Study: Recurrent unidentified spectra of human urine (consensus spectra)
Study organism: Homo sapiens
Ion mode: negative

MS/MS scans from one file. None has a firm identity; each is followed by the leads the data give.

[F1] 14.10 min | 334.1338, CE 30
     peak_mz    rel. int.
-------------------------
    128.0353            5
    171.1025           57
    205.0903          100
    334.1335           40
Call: Ion C14H24NO6S-, likely [M-H]- of C14H25NO6S; structure open. Class: Carboxylic acids and derivatives. Estimated probability 0.76.
Possible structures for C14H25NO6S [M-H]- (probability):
  CCCCCC(O)C(CC(=O)O)SCC(NC(C)=O)C(=O)O (0.11)
  CC(=O)NC(CSC(CCCCCCO)CC(=O)O)C(=O)O (in silico) (0.09)
  other (0.80)
Peak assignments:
  128.0353: C5H6NO3-
  171.1025: C9H15O3-
  205.0903: C9H17O3S-
  334.1335: precursor

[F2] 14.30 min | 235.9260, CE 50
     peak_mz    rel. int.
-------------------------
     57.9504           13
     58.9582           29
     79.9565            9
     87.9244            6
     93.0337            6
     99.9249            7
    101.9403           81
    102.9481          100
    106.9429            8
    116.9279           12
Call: Likely inorganic or metal-containing ion. Estimated probability 0.80.

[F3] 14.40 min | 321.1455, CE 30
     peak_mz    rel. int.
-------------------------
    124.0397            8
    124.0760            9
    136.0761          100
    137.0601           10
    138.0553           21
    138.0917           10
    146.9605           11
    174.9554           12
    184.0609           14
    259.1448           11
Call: Ion C16H21N2O5-, likely [M-H]- of C16H22N2O5; structure open. Estimated probability 0.84.
Peak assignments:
  124.0397: C6H6NO2-
  124.0760: C7H10NO-
  136.0761: C8H10NO-
  137.0601: C8H9O2-
  138.0553: C7H8NO2-
  138.0917: C8H12NO-
  184.0609: C8H10NO4-
  259.1448: C15H19N2O2- (loss of CH2O3)

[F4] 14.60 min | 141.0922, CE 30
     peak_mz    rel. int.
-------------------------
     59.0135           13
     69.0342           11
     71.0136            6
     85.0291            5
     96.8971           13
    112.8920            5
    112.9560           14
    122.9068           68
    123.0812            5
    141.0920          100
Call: Ion C8H13O2-, likely [M-H]- of C8H14O2; structure open.

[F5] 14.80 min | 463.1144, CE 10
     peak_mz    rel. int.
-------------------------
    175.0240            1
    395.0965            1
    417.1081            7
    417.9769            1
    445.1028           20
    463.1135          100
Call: Losses from the precursor: H2O to 445.1028, CH2O2 to 417.1081. Tentative formulas, best first: C19H19N4O10- 0.12. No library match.

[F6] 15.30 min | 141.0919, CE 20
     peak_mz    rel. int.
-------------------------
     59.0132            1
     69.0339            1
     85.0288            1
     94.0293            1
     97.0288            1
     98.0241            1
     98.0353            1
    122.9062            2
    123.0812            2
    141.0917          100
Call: Ion C8H13O2-, likely [M-H]- of C8H14O2; structure open.

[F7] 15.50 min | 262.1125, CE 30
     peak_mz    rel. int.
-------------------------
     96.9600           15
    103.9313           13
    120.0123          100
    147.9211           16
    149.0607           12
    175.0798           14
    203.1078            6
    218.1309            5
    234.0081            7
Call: Tentative formulas, best first: C11H20NO4S- 0.45. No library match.

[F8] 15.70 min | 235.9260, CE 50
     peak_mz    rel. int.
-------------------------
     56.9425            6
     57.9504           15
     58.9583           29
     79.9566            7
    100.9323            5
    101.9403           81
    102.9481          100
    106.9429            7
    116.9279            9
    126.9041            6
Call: Likely inorganic or metal-containing ion. Estimated probability 0.80.
